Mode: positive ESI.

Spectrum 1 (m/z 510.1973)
53.9927:45 107.0495:999[C7H7O+] 145.8944:56 219.0653:636[C12H11O4+] 313.1069:245[C18H17O5+]
Annotation: Likely formula C24H28O11 ([M+NH4]+, ion C24H32NO11+). Eluted at 378 s.

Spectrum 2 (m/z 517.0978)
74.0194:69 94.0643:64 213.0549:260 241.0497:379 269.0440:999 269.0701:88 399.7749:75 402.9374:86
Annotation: Ranked ion formulas (unconfirmed): C24H21O13+, score 0.78. If C24H21O13+: main product ions: 269.0440 C15H9O5+, 241.0497 C14H9O4+, 213.0549 C13H9O3+. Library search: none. Eluted at 277 s.

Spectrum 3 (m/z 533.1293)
67.0862:31 297.0750:286[C17H13O5+] 298.0838:75[C17H14O5+•] 309.0764:98[C18H13O5+] 311.0893:52 312.0638:66 327.0858:687[C18H15O6+] 337.1087:66 351.0860:124[C20H15O6+] 357.0946:38 365.1007:76 393.0962:127[C22H17O7+] 411.1107:74 453.1177:131[C24H21O9+ (loss of CH4O4)] 471.1261:88 489.1364:65 495.9492:37 515.1149:98 533.1290:999[C25H25O13+ (precursor)]
Annotation: [M+H]+ of C25H24O13; a weak lead is COc1ccc(-c2cc(=O)c3c(O)c(C4OC(COC(=O)CC(=O)O)C(O)C(O)C4O)c(O)cc3o2)cc1 or something close to it. Eluted at 283 s.
Candidates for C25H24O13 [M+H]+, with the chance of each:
- COc1ccc(-c2cc(=O)c3c(O)c(C4OC(COC(=O)CC(=O)O)C(O)C(O)C4O)c(O)cc3o2)cc1 (10%)
- COc1cc2oc(-c3ccc(O)cc3)cc(=O)c2c(O)c1C1OC(COC(=O)CC(=O)O)C(O)C(O)C1O (3%)
- not listed (87%)

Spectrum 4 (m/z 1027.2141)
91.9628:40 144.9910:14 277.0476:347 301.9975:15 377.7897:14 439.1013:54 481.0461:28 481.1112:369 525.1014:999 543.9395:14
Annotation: Ion formula probably C48H44NaO24+. Some main peaks are unassigned, so the spectrum may be mixed. Eluted at 357 s.

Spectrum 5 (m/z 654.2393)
85.0289:61[C4H5O2+] 107.0494:765[C7H7O+] 207.0652:36 219.0653:92[C12H11O4+] 253.0857:75[C16H13O3+] 267.1021:113[C17H15O3+] 269.1158:32 295.0956:101[C18H15O4+] 303.7653:31 313.1067:999[C18H17O5+] 374.9013:32 406.8010:30 475.1580:327
Annotation: [M+NH4]+ of C30H36O15; a weak lead is COc1ccc(C2=CC(=O)OC2Cc2ccc(OC3OC(CO)C(O)C(O)C3O)cc2)c(OC2OC(CO)C(O)C(O)C2O)c1 or something close to it. Eluted at 351 s.

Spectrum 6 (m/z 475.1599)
69.0343:26 85.0290:73[C4H5O2+] 87.0444:11 97.0288:33 107.0495:999[C7H7O+] 123.0444:15 127.0386:13 137.0600:19 143.8348:12 145.0648:34 147.0442:11 161.0598:18 175.0754:34 191.0693:13 201.0546:40 207.0649:58[C11H11O4+] 208.9233:11 219.0649:73[C12H11O4+] 236.0839:13 239.1061:14 253.0858:97[C16H13O3+] 267.1011:213[C17H15O3+] 269.1185:15 271.0584:15 295.0963:139[C18H15O4+] 313.1068:450[C18H17O5+]
Annotation: [M+H]+ of C24H26O10; a weak lead is COc1ccc(C2=CC(=O)OC2Cc2ccc(O)cc2)c(OC2OC(CO)C(O)C(O)C2O)c1 or something close to it. Eluted at 353 s.
Candidates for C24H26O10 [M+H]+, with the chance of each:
- COc1ccc(C2=CC(=O)OC2Cc2ccc(O)cc2)c(OC2OC(CO)C(O)C(O)C2O)c1 (27%)
- COc1ccc(C2=CC(=O)OC2Cc2ccc(OC3OC(CO)C(O)C(O)C3O)cc2)c(O)c1 (8%)
- not listed (65%)

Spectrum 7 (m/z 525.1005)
260.2534:47 277.0467:463[C15H10NaO4+] 288.8280:38 439.0989:54[C21H20NaO9+ (loss of C3H2O3)] 454.3236:46 481.1090:364 525.0998:999[C24H22NaO12+ (precursor)]
Annotation: [M+Na]+ of C24H22O12; probably Malonyldaidzin, O=C(O)CC(=O)OCC1OC(Oc2ccc3c(=O)c(-c4ccc(O)cc4)coc3c2)C(O)C(O)C1O or a near isomer. Eluted at 360 s.
Candidates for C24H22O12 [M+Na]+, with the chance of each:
- Malonyldaidzin, O=C(O)CC(=O)OCC1OC(Oc2ccc3c(=O)c(-c4ccc(O)cc4)coc3c2)C(O)C(O)C1O (27%)
- O=C(O)CC(=O)OCC1OC(Oc2cc(O)c3c(=O)cc(-c4ccccc4)oc3c2)C(O)C(O)C1O (14%)
- O=C(O)CC(=O)OCC1OC(Oc2cc(O)c3c(=O)c(-c4ccccc4)coc3c2)C(O)C(O)C1O (5%)
- O=C(O)CC(=O)OCC1OC(Oc2cccc3c(=O)c(-c4ccc(O)cc4)coc23)C(O)C(O)C1O (4%)
- not listed (50%)

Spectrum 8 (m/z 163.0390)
133.0286:129[C8H5O2+ (loss of CH2O)] 135.0443:142[C8H7O2+ (loss of CO)] 157.2469:37 163.0389:999[C9H7O3+ (precursor)]
Annotation: Composition C9H7O3+; not identified further. Eluted at 321 s.

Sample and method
Organism or sample type: Pueraria montana var. lobata
MS platform: orbitrap Q-Exactive focus
Study design: An aqueous decoction extract of Pueraria lobata root, rich in isoflavones, was applied to ex vivo porcine jejunum in Ussing chambers to study absorption and intestinal biotransformation. The initial stock solution was compared with the donor compartment after 100 min of membrane exposure by LC-MS.
Material: root aqueous extract
Dataset: 2107 absorption Pueraria montana lobata
